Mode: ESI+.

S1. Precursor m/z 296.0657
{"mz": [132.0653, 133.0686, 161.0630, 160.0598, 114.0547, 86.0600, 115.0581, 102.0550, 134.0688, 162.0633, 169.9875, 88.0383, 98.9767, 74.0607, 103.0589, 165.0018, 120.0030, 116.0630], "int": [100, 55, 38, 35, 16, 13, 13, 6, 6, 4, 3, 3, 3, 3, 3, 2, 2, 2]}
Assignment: Fragments with one fitting formula: 132.0653 C5H10NO3+, 114.0547 C5H8NO2+, 102.0550 C4H8NO2+, 86.0600 C4H8NO+. Eluted at 13 s.

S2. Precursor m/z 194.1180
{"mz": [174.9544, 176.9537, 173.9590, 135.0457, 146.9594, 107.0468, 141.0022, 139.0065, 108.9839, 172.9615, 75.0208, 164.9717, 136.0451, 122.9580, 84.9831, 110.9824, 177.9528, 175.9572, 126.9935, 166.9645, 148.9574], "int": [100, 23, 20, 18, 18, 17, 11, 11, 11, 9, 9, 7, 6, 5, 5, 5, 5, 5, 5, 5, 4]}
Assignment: Ion formula probably C11H16NO2+. This spectrum alone may not be enough to confirm it. Some main peaks are unassigned, so the spectrum may be mixed. Eluted at 296 s.

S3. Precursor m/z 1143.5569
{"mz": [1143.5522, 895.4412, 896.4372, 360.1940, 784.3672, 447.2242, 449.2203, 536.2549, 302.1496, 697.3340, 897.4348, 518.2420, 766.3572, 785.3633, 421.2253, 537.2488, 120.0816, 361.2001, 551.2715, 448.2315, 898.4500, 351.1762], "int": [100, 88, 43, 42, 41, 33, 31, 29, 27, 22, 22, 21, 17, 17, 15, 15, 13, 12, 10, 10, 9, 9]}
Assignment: [M+H]+ of C57H78N10O13S; a weak lead is CSCCC(NC(=O)C1CCCN1C(=O)C(CO)NC(=O)C(Cc1ccccc1)NC(=O)C(Cc1ccccc1)NC(=O)CNC(=O)C1CCCN1C(=O)C(Cc1ccccc1)NC(=O)C(N)C(C)O)C(=O)NC(CC(C)C)C(=O)O or something close to it. Estimated probability 0.51. Eluted at 309 s.
Chance of each structure for C57H78N10O13S [M+H]+: CSCCC(NC(=O)C1CCCN1C(=O)C(CO)NC(=O)C(Cc1ccccc1)NC(=O)C(Cc1ccccc1)NC(=O)CNC(=O)C1CCCN1C(=O)C(Cc1ccccc1)NC(=O)C(N)C(C)O)C(=O)NC(CC(C)C)C(=O)O 11%; none of these 89%
Annotated peaks: 1143.5522 C57H79N10O13S+ (precursor); 120.0816 C8H10N+

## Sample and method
Organism or sample type: Homo sapiens
MS platform: maXis
Study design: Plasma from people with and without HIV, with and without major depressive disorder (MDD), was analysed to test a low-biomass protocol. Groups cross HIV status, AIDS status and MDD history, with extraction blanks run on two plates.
Clinical group: HIV-, Lifetime MDD
Material: blood plasma
Dataset: HNRC Plasma Samples - HIV+ and Control Patients - U19
Repository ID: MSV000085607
